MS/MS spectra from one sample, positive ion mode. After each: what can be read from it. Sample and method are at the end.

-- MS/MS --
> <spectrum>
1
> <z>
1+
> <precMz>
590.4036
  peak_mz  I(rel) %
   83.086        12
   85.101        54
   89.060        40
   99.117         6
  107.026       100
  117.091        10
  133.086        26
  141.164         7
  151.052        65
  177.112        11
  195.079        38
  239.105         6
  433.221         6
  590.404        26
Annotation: [M+NH4]+ of C28H57ClO9; a weak lead is CCCCCCCCCCOCCOCCOCCOCCOCCOCCOCCOCCOCCCl or something close to it. Confidence 0.64. Elutes at 645 s.
Annotated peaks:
- 83.086 C6H11+
- 85.101 C6H13+
- 89.060 C4H9O2+
- 99.117 C7H15+
- 107.026 C4H8ClO+
- 117.091 C6H13O2+
- 141.164 C10H21+
- 151.052 C6H12ClO2+
- 177.112 C8H17O4+
- 195.079 C8H16ClO3+
- 239.105 C10H20ClO4+
- 433.221 C18H38ClO9+ loss of C10H23N
- 590.404 C28H61ClNO9+ (precursor)
Possible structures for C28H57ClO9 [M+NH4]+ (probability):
- CCCCCCCCCCOCCOCCOCCOCCOCCOCCOCCOCCOCCCl: 64%
- something else: 36%

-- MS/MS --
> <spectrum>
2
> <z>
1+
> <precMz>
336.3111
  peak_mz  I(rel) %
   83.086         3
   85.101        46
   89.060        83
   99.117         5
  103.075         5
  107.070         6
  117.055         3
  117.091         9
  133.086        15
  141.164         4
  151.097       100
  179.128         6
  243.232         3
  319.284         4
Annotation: [M+NH4]+ of C18H38O4; probably Triethylene Glycol Monododecyl Ether, CCCCCCCCCCCCOCCOCCOCCO or a near isomer. Class: Organooxygen compounds. Confidence 0.71. Elutes at 654 s.
Annotated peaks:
- 85.101 C6H13+
- 99.117 C7H15+
- 103.075 C5H11O2+
- 107.070 C4H11O3+
- 117.091 C6H13O2+
- 151.097 C6H15O4+ loss of C12H27N
- 179.128 C8H19O4+ loss of C10H23N
- 319.284 C18H39O4+ loss of NH3
Possible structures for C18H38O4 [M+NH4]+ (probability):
- Triethylene Glycol Monododecyl Ether, CCCCCCCCCCCCOCCOCCOCCO: 71%
- 2-[2-[2-(10-methylundecoxy)ethoxy]ethoxy]ethanol, CC(C)CCCCCCCCCOCCOCCOCCO: 6%
- 2-[2-[2-(3-methylundecoxy)ethoxy]ethoxy]ethanol, CCCCCCCCC(C)CCOCCOCCOCCO: 5%
- 2-[2-[2-(9-methylundecoxy)ethoxy]ethoxy]ethanol, CCC(C)CCCCCCCCOCCOCCOCCO: 4%
- 2-[2-[2-(5-methylundecoxy)ethoxy]ethoxy]ethanol, CCCCCCC(C)CCCCOCCOCCOCCO: 3%
- something else: 11%

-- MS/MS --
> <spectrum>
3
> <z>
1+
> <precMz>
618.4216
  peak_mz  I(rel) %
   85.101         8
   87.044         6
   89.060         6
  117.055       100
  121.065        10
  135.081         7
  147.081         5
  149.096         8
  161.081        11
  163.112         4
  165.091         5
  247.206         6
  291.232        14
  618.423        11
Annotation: [M+NH4]+ of C32H56O10; a weak lead is CCCCCCCCCc1ccc(OCCOCCOCCOCCOCCOCCOCCOCC(=O)OC)cc1 or something close to it. Class: Phenol ethers. Confidence 0.53. Elutes at 656 s.
Annotated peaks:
- 85.101 C6H13+
- 87.044 C4H7O2+
- 89.060 C4H9O2+
- 117.055 C5H9O3+
- 121.065 C8H9O+
- 135.081 C9H11O+
- 147.081 C10H11O+
- 149.096 C10H13O+
- 161.081 C7H13O4+
- 163.112 C11H15O+
- 165.091 C10H13O2+
- 247.206 C17H27O+
- 291.232 C19H31O2+
- 618.423 C32H60NO10+ (precursor)
Possible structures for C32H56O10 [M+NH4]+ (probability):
- CCCCCCCCCc1ccc(OCCOCCOCCOCCOCCOCCOCCOCC(=O)OC)cc1: 35%
- CCCCCCCCCc1ccc(OCCOCCOCCOCCOCCOCCOCCOCCC(=O)O)cc1: 7%
- something else: 58%

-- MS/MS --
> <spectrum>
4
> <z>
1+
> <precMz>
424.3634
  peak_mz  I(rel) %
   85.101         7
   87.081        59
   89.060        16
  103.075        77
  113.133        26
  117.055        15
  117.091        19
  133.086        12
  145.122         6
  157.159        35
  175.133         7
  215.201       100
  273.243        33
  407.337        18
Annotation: [M+NH4]+ of C22H46O6; a weak lead is Laureth-5, CCCCCCCCCCCCOCCOCCOCCOCCOCCO or something close to it. Class: Organooxygen compounds. A better scan would help confirm this. Confidence 0.62. Elutes at 644 s.
Annotated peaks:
- 85.101 C6H13+
- 87.081 C5H11O+
- 103.075 C5H11O2+
- 113.133 C8H17+
- 117.055 C5H9O3+
- 117.091 C6H13O2+
- 145.122 C8H17O2+
- 157.159 C10H21O+
- 175.133 C9H19O3+
- 215.201 C13H27O2+
- 407.337 C22H47O6+ loss of NH3

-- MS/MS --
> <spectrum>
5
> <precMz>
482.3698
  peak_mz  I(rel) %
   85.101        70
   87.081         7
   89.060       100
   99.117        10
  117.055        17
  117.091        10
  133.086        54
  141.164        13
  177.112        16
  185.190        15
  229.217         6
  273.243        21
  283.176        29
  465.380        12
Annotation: Ion C24H52NO8+, likely [M+NH4]+ of C24H48O8; structure open. Confidence 0.80. Elutes at 657 s.
Annotated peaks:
- 85.101 C6H13+
- 87.081 C5H11O+
- 89.060 C4H9O2+
- 99.117 C7H15+
- 117.055 C5H9O3+
- 117.091 C6H13O2+
- 141.164 C10H21+
- 177.112 C8H17O4+
- 185.190 C12H25O+
- 229.217 C14H29O2+
- 273.243 C16H33O3+
- 283.176 C12H27O7+ loss of C12H25NO

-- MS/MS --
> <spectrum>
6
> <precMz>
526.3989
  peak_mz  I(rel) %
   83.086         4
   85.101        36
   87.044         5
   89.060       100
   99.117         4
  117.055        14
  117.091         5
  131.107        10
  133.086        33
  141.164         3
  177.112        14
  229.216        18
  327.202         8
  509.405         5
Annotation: Low-mass fragments fit 131.107 C7H15O2+, 117.091 C6H13O2+, 117.055 C5H9O3+, 89.060 C4H9O2+, 87.044 C4H7O2+, 85.101 C6H13+. Elutes at 654 s.

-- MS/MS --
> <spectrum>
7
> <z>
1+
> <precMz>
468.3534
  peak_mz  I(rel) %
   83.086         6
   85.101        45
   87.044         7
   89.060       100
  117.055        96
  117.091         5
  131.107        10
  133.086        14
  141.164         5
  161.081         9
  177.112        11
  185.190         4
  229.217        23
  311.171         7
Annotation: Ion C23H50NO8+, likely [M+NH4]+ of C23H46O8; structure open. Confidence 0.78. Elutes at 644 s.
Annotated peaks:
- 83.086 C6H11+
- 85.101 C6H13+
- 87.044 C4H7O2+
- 89.060 C4H9O2+
- 117.055 C5H9O3+
- 117.091 C6H13O2+
- 131.107 C7H15O2+
- 141.164 C10H21+
- 161.081 C7H13O4+
- 177.112 C8H17O4+
- 185.190 C12H25O+
- 229.217 C14H29O2+
- 311.171 C13H27O8+ loss of C10H23N
Possible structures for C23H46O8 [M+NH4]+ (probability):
- CCCCCCCCCCOCCOCCOCCOCCOCCOCC(=O)OC: 16%
- something else: 84%

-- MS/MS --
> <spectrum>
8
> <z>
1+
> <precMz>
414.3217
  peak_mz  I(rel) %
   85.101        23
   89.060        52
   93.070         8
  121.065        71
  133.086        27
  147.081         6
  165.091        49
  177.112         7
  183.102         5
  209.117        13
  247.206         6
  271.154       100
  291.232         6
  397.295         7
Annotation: Ion C23H44NO5+, likely [M+NH4]+ of C23H40O5; structure open. Confidence 1.00. Elutes at 642 s.
Annotated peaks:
- 85.101 C6H13+
- 93.070 C7H9+
- 121.065 C8H9O+
- 147.081 C10H11O+
- 165.091 C10H13O2+
- 183.102 C10H15O3+
- 209.117 C12H17O3+
- 271.154 C14H23O5+ loss of C9H21N
- 397.295 C23H41O5+ loss of NH3
Possible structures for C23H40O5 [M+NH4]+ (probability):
- CCCCCCC(C)(C)c1ccc(OCCOCCOCCOCCO)cc1: 30%
- something else: 70%

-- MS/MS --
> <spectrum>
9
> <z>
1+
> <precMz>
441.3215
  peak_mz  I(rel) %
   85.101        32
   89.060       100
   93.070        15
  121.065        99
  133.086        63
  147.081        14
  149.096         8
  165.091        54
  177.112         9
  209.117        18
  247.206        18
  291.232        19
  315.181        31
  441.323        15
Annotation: [M+H]+ of C25H44O6; a weak lead is CCCCCCCCCc1ccc(OCCOCCOCCOCCOCCO)cc1 or something close to it. Class: Benzene and substituted derivatives. Confidence 0.51. Elutes at 643 s.
Annotated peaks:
- 85.101 C6H13+
- 93.070 C7H9+
- 121.065 C8H9O+
- 147.081 C10H11O+
- 149.096 C10H13O+
- 165.091 C10H13O2+
- 209.117 C12H17O3+
- 247.206 C17H27O+ loss of C8H18O5
- 291.232 C19H31O2+ loss of C6H14O4
- 315.181 C16H27O6+ loss of C9H18
- 441.323 C25H45O6+ (precursor)
Possible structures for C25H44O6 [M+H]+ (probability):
- CCCCCCC(C)(C)c1ccc(OCCOCCOCCOCCOCCO)cc1: 23%
- CCCCCCCCCc1ccc(OCCOCCOCCOCCOCCO)cc1: 22%
- something else: 55%

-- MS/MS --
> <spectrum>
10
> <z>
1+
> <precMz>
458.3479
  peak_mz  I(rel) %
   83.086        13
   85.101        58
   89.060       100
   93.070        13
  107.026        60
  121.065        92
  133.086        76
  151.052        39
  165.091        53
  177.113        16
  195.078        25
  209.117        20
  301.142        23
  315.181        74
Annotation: [M+NH4]+ of C25H44O6; a weak lead is CCCCCCCCCc1ccc(OCCOCCOCCOCCOCCO)cc1 or something close to it. Class: Benzene and substituted derivatives. Confidence 0.51. Elutes at 647 s.
Annotated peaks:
- 83.086 C6H11+
- 85.101 C6H13+
- 93.070 C7H9+
- 121.065 C8H9O+
- 165.091 C10H13O2+
- 209.117 C12H17O3+
- 315.181 C16H27O6+ loss of C9H21N
Possible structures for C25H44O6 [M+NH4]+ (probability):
- CCCCCCC(C)(C)c1ccc(OCCOCCOCCOCCOCCO)cc1: 28%
- CCCCCCCCCc1ccc(OCCOCCOCCOCCOCCO)cc1: 14%
- something else: 58%

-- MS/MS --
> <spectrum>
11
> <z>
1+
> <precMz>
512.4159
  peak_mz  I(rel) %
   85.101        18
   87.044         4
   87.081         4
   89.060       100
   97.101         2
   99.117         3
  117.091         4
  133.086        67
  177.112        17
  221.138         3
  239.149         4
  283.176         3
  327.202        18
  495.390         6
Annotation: [M+NH4]+ of C26H54O8; probably Dodecylheptaglycol, CCCCCCCCCCCCOCCOCCOCCOCCOCCOCCOCCO or a near isomer. Class: Organooxygen compounds. Confidence 0.70. Elutes at 651 s.
Annotated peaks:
- 85.101 C6H13+
- 87.044 C4H7O2+
- 89.060 C4H9O2+
- 177.112 C8H17O4+
- 239.149 C10H23O6+
- 327.202 C14H31O8+ loss of C12H27N
- 495.390 C26H55O8+ loss of NH3
Possible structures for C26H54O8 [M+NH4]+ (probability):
- Dodecylheptaglycol, CCCCCCCCCCCCOCCOCCOCCOCCOCCOCCOCCO: 70%
- something else: 30%

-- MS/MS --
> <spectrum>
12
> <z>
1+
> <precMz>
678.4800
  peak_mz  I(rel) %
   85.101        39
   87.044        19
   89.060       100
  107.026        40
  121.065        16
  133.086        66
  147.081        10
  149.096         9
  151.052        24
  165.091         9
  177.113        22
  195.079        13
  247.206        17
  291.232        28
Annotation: [M+NH4]+ of C35H64O11; a weak lead is CCCCCCCCCc1ccc(OCCOCCOCCOCCOCCOCCOCCOCCOCCOCCO)cc1 or something close to it. Confidence 0.52. Elutes at 639 s.
Annotated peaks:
- 85.101 C6H13+
- 87.044 C4H7O2+
- 89.060 C4H9O2+
- 121.065 C8H9O+
- 147.081 C10H11O+
- 149.096 C10H13O+
- 165.091 C10H13O2+
- 177.113 C8H17O4+
- 247.206 C17H27O+
- 291.232 C19H31O2+
Possible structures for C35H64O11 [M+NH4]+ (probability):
- CCCCCCCCCc1ccc(OCCOCCOCCOCCOCCOCCOCCOCCOCCOCCO)cc1: 17%
- CCCCCCC(C)(C)c1ccc(OCCOCCOCCOCCOCCOCCOCCOCCOCCOCCO)cc1: 14%
- CC(C)CC(C)CC(C)c1ccc(OCCOCCOCCOCCOCCOCCOCCOCCOCCOCCO)cc1: 6%
- something else: 63%

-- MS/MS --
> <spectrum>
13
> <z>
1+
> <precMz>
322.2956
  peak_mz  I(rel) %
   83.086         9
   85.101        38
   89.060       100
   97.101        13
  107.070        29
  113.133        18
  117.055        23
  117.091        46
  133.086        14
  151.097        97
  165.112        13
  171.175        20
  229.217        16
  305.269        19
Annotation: [M+NH4]+ of C17H36O4; a weak lead is 2-[2-(2-undecoxyethoxy)ethoxy]ethanol, CCCCCCCCCCCOCCOCCOCCO or something close to it. Class: Organooxygen compounds. Confidence 0.51. Elutes at 638 s.
Annotated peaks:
- 83.086 C6H11+
- 85.101 C6H13+
- 97.101 C7H13+
- 107.070 C4H11O3+
- 113.133 C8H17+
- 117.055 C5H9O3+
- 117.091 C6H13O2+
- 151.097 C6H15O4+ loss of C11H25N
- 165.112 C7H17O4+ loss of C10H23N
- 171.175 C11H23O+ loss of C6H17NO3
- 229.217 C14H29O2+ loss of C3H11NO2
- 305.269 C17H37O4+ loss of NH3
Possible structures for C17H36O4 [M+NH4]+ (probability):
- 2-[2-(2-undecoxyethoxy)ethoxy]ethanol, CCCCCCCCCCCOCCOCCOCCO: 22%
- 2-[2-[2-(4-methyldecoxy)ethoxy]ethoxy]ethanol, CCCCCCC(C)CCCOCCOCCOCCO: 4%
- something else: 74%

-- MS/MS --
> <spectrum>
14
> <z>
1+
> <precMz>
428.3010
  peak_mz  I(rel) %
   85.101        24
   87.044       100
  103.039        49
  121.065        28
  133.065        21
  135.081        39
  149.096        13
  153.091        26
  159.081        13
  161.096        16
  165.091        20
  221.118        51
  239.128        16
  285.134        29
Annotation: [M+NH4]+ of C23H38O6; a weak lead is 2-[2-[2-[2-(4-nonylphenoxy)ethoxy]ethoxy]ethoxy]acetic acid, CCCCCCCCCc1ccc(OCCOCCOCCOCC(=O)O)cc1 or something close to it. Confidence 0.51. Elutes at 641 s.
Annotated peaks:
- 85.101 C6H13+
- 87.044 C4H7O2+
- 103.039 C4H7O3+
- 121.065 C8H9O+
- 133.065 C9H9O+
- 135.081 C9H11O+
- 149.096 C10H13O+
- 153.091 C9H13O2+
- 159.081 C11H11O+
- 161.096 C11H13O+
- 165.091 C10H13O2+
- 221.118 C13H17O3+
- 239.128 C13H19O4+ loss of C10H23NO2
- 285.134 C14H21O6+ loss of C9H21N
Possible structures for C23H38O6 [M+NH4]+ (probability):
- 2-[2-[2-[2-(4-nonylphenoxy)ethoxy]ethoxy]ethoxy]acetic acid, CCCCCCCCCc1ccc(OCCOCCOCCOCC(=O)O)cc1: 11%
- CCC(C)CCC(CC)c1ccc(OCCOCCOCCOCC(=O)O)cc1: 8%
- something else: 81%

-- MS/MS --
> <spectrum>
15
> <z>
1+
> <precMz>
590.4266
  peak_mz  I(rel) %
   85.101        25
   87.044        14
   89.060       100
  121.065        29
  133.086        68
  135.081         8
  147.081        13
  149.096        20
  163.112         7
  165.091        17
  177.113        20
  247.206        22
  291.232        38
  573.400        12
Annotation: [M+NH4]+ of C31H56O9; a weak lead is CCCCCCCCCc1ccc(OCCOCCOCCOCCOCCOCCOCCOCCO)cc1 or something close to it. Class: Phenol ethers. Confidence 0.52. Elutes at 641 s.
Annotated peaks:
- 85.101 C6H13+
- 87.044 C4H7O2+
- 121.065 C8H9O+
- 135.081 C9H11O+
- 147.081 C10H11O+
- 149.096 C10H13O+
- 163.112 C11H15O+
- 165.091 C10H13O2+
- 247.206 C17H27O+
- 291.232 C19H31O2+
- 573.400 C31H57O9+ loss of NH3
Possible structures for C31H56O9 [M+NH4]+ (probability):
- CCCCCCCCCc1ccc(OCCOCCOCCOCCOCCOCCOCCOCCO)cc1: 30%
- CCCCCCC(C)(C)c1ccc(OCCOCCOCCOCCOCCOCCOCCOCCO)cc1: 20%
- something else: 50%

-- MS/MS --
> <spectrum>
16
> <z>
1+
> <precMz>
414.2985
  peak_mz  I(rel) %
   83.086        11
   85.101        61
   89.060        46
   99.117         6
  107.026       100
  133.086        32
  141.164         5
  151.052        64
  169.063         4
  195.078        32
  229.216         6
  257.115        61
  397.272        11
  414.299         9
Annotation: Tentative formulas, best first: C19H45NO6P+ (score 0.85, explains 98%). Under C19H45NO6P+: fragments: 397.272 C19H42O6P+, 257.115 C9H22O6P+, 229.216 C14H29O2+, 195.078 C7H16O4P+, 169.063 C5H14O4P+, 151.052 C5H12O3P+, 141.164 C10H21+, 99.117 C7H15+, 89.060 C4H9O2+, 85.101 C6H13+, 83.086 C6H11+. Neutral losses: NH3 to 397.272. Elutes at 654 s.

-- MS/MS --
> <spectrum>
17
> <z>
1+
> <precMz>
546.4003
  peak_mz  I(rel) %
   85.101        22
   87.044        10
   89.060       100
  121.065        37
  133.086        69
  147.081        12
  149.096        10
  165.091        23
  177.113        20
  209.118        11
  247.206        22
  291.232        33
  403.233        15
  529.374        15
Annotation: [M+NH4]+ of C29H52O8; a weak lead is CCCCCCCCCc1ccc(OCCOCCOCCOCCOCCOCCOCCO)cc1 or something close to it. Class: Benzene and substituted derivatives. Confidence 0.52. Elutes at 642 s.
Annotated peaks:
- 85.101 C6H13+
- 87.044 C4H7O2+
- 121.065 C8H9O+
- 147.081 C10H11O+
- 149.096 C10H13O+
- 165.091 C10H13O2+
- 209.118 C12H17O3+
- 247.206 C17H27O+
- 291.232 C19H31O2+
- 403.233 C20H35O8+ loss of C9H21N
- 529.374 C29H53O8+ loss of NH3
Possible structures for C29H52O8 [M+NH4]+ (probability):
- CCCCCCCCCc1ccc(OCCOCCOCCOCCOCCOCCOCCO)cc1: 22%
- CCCCCCC(C)(C)c1ccc(OCCOCCOCCOCCOCCOCCOCCO)cc1: 18%
- something else: 60%

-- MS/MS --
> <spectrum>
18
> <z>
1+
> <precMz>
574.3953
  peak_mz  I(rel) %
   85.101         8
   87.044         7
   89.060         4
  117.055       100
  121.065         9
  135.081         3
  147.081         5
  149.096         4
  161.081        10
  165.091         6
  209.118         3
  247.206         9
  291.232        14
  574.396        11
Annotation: [M+NH4]+ of C30H52O9; a weak lead is CCCCCCCCCc1ccc(OCCOCCOCCOCCOCCOCCOCC(=O)OC)cc1 or something close to it. Class: Phenol ethers. Confidence 0.53. Elutes at 656 s.
Annotated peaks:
- 85.101 C6H13+
- 87.044 C4H7O2+
- 89.060 C4H9O2+
- 117.055 C5H9O3+
- 121.065 C8H9O+
- 147.081 C10H11O+
- 149.096 C10H13O+
- 161.081 C7H13O4+
- 165.091 C10H13O2+
- 247.206 C17H27O+
- 291.232 C19H31O2+
- 574.396 C30H56NO9+ (precursor)
Possible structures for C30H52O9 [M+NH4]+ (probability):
- CCCCCCCCCc1ccc(OCCOCCOCCOCCOCCOCCOCC(=O)OC)cc1: 41%
- CCCCCCCCCc1ccc(OCCOCCOCCOCCOCCOCCOCCC(=O)O)cc1: 19%
- something else: 40%

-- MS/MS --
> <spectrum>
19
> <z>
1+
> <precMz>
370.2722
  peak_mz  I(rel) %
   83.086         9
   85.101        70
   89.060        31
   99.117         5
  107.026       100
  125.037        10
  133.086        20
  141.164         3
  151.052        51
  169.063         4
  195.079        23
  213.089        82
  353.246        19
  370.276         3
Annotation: Tentative formulas, best first: C17H41NO5P+ (score 0.14, explains 99%). Neutral losses: NH3 to 353.246. Low-mass fragments fit 89.060 C4H9O2+, 85.101 C6H13+, 83.086 C6H11+. Elutes at 656 s.

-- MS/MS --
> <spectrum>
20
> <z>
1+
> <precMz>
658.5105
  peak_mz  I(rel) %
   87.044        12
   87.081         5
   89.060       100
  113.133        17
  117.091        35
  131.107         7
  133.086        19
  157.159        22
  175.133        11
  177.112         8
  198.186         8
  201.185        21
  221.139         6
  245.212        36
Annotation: Ion C33H72NO11+, likely [M+NH4]+ of C33H68O11; structure open. Class: Organooxygen compounds. Confidence 0.82. Elutes at 640 s.
Annotated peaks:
- 87.044 C4H7O2+
- 87.081 C5H11O+
- 89.060 C4H9O2+
- 113.133 C8H17+
- 117.091 C6H13O2+
- 131.107 C7H15O2+
- 157.159 C10H21O+
- 175.133 C9H19O3+
- 177.112 C8H17O4+
- 198.186 C12H24NO+
- 201.185 C12H25O2+
- 221.139 C10H21O5+
- 245.212 C14H29O3+
Possible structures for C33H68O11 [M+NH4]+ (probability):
- C13-Alcohol-10-ethoxylate, CCCCCCCCCCCCCOCCOCCOCCOCCOCCOCCOCCOCCOCCOCCO: 38%
- CCCCCCCCOCCOCCOCCOCCOCCOCCOCCOCCOCCOCCOCCCCC: 6%
- something else: 56%

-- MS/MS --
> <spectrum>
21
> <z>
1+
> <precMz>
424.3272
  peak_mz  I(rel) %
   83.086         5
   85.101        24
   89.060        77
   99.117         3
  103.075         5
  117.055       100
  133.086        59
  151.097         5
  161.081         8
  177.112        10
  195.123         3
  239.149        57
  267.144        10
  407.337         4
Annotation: [M+NH4]+ of C21H42O7; probably CCCCCCCCCCOCCOCCOCCOCCOCC(=O)OC or a near isomer. Class: Carboxylic acids and derivatives. Confidence 0.72. Elutes at 637 s.
Annotated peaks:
- 83.086 C6H11+
- 85.101 C6H13+
- 89.060 C4H9O2+
- 103.075 C5H11O2+
- 117.055 C5H9O3+
- 151.097 C6H15O4+
- 161.081 C7H13O4+
- 177.112 C8H17O4+
- 239.149 C10H23O6+ loss of C11H23NO
- 267.144 C11H23O7+ loss of C10H23N
Possible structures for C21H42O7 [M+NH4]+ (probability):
- CCCCCCCCCCOCCOCCOCCOCCOCC(=O)OC: 72%
- something else: 28%

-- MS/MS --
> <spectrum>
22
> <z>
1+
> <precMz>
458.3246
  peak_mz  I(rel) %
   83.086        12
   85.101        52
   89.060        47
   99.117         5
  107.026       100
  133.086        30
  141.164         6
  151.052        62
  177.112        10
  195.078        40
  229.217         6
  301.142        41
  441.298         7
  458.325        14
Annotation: Tentative formulas, best first: C21H49NO7P+ (score 0.11, explains 100%). Low-mass fragments fit 141.164 C10H21+, 99.117 C7H15+, 89.060 C4H9O2+, 85.101 C6H13+, 83.086 C6H11+. Elutes at 652 s.

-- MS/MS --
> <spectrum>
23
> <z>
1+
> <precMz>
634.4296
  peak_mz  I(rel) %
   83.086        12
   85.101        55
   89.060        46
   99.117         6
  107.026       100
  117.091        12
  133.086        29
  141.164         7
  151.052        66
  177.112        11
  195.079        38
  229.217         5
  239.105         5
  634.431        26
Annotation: [M+NH4]+ of C30H61ClO10; a weak lead is CCCCCCCCCCOCCOCCOCCOCCOCCOCCOCCOCCOCCOCCCl or something close to it. Class: Organooxygen compounds. Confidence 0.51. Elutes at 644 s.
Annotated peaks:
- 83.086 C6H11+
- 85.101 C6H13+
- 89.060 C4H9O2+
- 99.117 C7H15+
- 107.026 C4H8ClO+
- 117.091 C6H13O2+
- 141.164 C10H21+
- 151.052 C6H12ClO2+
- 177.112 C8H17O4+
- 195.079 C8H16ClO3+
- 229.217 C14H29O2+
- 239.105 C10H20ClO4+
- 634.431 C30H65ClNO10+ (precursor)
Possible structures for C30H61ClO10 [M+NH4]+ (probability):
- CCCCCCCCCCOCCOCCOCCOCCOCCOCCOCCOCCOCCOCCCl: 42%
- something else: 58%

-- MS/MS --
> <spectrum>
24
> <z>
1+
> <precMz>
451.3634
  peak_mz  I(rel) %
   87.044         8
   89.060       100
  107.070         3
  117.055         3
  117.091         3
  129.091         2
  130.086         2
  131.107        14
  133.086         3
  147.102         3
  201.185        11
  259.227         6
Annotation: Ion C24H51O7+, likely [M+H]+ of C24H50O7; structure open. Confidence 0.74. Elutes at 639 s.
Annotated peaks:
- 87.044 C4H7O2+
- 131.107 C7H15O2+
- 201.185 C12H25O2+
- 259.227 C15H31O3+ loss of C9H20O4
Possible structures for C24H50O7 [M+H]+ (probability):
- Hexaethylene glycol monododecyl ether, CCCCCCCCCCCCOCCOCCOCCOCCOCCOCCO: 46%
- something else: 54%

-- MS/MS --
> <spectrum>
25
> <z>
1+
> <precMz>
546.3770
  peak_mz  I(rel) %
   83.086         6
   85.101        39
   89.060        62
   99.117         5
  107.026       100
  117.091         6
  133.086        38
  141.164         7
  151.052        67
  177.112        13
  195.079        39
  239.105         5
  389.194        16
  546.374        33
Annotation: Ion C26H57ClNO8+, likely [M+NH4]+ of C26H53ClO8; structure open. Class: Organooxygen compounds. Confidence 0.90. Elutes at 652 s.
Annotated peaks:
- 83.086 C6H11+
- 85.101 C6H13+
- 89.060 C4H9O2+
- 99.117 C7H15+
- 107.026 C4H8ClO+
- 117.091 C6H13O2+
- 141.164 C10H21+
- 151.052 C6H12ClO2+
- 177.112 C8H17O4+
- 195.079 C8H16ClO3+
- 239.105 C10H20ClO4+
- 389.194 C16H34ClO8+ loss of C10H23N
- 546.374 C26H57ClNO8+ (precursor)
Possible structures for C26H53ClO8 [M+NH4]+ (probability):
- CCCCCCCCCCOCCOCCOCCOCCOCCOCCOCCOCCCl: 50%
- something else: 50%

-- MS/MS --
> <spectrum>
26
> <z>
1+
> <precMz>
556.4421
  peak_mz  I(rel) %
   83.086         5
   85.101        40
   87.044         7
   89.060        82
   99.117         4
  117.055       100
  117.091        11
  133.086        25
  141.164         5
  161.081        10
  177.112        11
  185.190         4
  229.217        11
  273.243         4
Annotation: Ion C28H62NO9+, likely [M+NH4]+ of C28H58O9; structure open. Class: Organooxygen compounds. Confidence 0.96. Elutes at 640 s.
Annotated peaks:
- 83.086 C6H11+
- 85.101 C6H13+
- 87.044 C4H7O2+
- 89.060 C4H9O2+
- 99.117 C7H15+
- 117.055 C5H9O3+
- 117.091 C6H13O2+
- 141.164 C10H21+
- 161.081 C7H13O4+
- 177.112 C8H17O4+
- 185.190 C12H25O+
- 229.217 C14H29O2+
- 273.243 C16H33O3+
Possible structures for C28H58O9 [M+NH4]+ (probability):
- CCCCCCCCCCOCCOCCOCCOCCOCCOCCOCCOCCOCC: 30%
- Octaethylene glycol monododecyl ether, CCCCCCCCCCCCOCCOCCOCCOCCOCCOCCOCCOCCO: 29%
- something else: 41%

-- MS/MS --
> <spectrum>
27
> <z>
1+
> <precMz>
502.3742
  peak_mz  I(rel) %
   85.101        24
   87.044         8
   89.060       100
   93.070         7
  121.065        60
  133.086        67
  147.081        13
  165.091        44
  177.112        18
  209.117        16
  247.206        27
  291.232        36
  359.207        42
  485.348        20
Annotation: [M+NH4]+ of C27H48O7; a weak lead is CCCCCCCCCc1ccc(OCCOCCOCCOCCOCCOCCO)cc1 or something close to it. Class: Benzene and substituted derivatives. Confidence 0.51. Elutes at 641 s.
Annotated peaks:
- 85.101 C6H13+
- 87.044 C4H7O2+
- 93.070 C7H9+
- 121.065 C8H9O+
- 147.081 C10H11O+
- 165.091 C10H13O2+
- 209.117 C12H17O3+
- 247.206 C17H27O+
- 359.207 C18H31O7+ loss of C9H21N
- 485.348 C27H49O7+ loss of NH3
Possible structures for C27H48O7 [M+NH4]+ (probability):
- CCCCCCC(C)(C)c1ccc(OCCOCCOCCOCCOCCOCCO)cc1: 21%
- CCCCCCCCCc1ccc(OCCOCCOCCOCCOCCOCCO)cc1: 14%
- something else: 65%

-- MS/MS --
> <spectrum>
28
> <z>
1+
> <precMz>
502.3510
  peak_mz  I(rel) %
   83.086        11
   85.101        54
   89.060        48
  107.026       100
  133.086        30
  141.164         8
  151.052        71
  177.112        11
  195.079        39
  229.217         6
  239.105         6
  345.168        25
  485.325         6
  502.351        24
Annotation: [M+NH4]+ of C24H49ClO7; a weak lead is CCCCCCCCCCOCCOCCOCCOCCOCCOCCOCCCl or something close to it. Class: Organooxygen compounds. Confidence 0.53. Elutes at 650 s.
Annotated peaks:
- 83.086 C6H11+
- 85.101 C6H13+
- 107.026 C4H8ClO+
- 141.164 C10H21+
- 151.052 C6H12ClO2+
- 195.079 C8H16ClO3+
- 229.217 C14H29O2+
- 239.105 C10H20ClO4+
- 345.168 C14H30ClO7+ loss of C10H23N
- 485.325 C24H50ClO7+ loss of NH3
- 502.351 C24H53ClNO7+ (precursor)
Possible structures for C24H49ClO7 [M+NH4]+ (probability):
- CCCCCCCCCCOCCOCCOCCOCCOCCOCCOCCCl: 53%
- something else: 47%

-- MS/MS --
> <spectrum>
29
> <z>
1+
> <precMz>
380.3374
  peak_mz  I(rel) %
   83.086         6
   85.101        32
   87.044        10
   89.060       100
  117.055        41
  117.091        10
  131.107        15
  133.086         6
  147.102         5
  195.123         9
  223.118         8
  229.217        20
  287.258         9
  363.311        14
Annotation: [M+NH4]+ of C20H42O5; probably 3,6,9,12-Tetraoxatetracosan-1-ol, CCCCCCCCCCCCOCCOCCOCCOCCO or a near isomer. Class: Organooxygen compounds. Confidence 0.89. Elutes at 649 s.
Annotated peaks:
- 83.086 C6H11+
- 85.101 C6H13+
- 87.044 C4H7O2+
- 117.055 C5H9O3+
- 117.091 C6H13O2+
- 131.107 C7H15O2+
- 147.102 C7H15O3+
- 195.123 C8H19O5+ loss of C12H27N
- 287.258 C17H35O3+ loss of C3H11NO2
- 363.311 C20H43O5+ loss of NH3
Possible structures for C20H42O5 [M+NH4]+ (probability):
- 3,6,9,12-Tetraoxatetracosan-1-ol, CCCCCCCCCCCCOCCOCCOCCOCCO: 32%
- CCCCCCCCCCOCCOCCOCC(C)OCC(C)O (in silico): 7%
- something else: 61%

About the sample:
Source given for the study: environmental samples
Mass spectrometer: Q Exactive
Preparation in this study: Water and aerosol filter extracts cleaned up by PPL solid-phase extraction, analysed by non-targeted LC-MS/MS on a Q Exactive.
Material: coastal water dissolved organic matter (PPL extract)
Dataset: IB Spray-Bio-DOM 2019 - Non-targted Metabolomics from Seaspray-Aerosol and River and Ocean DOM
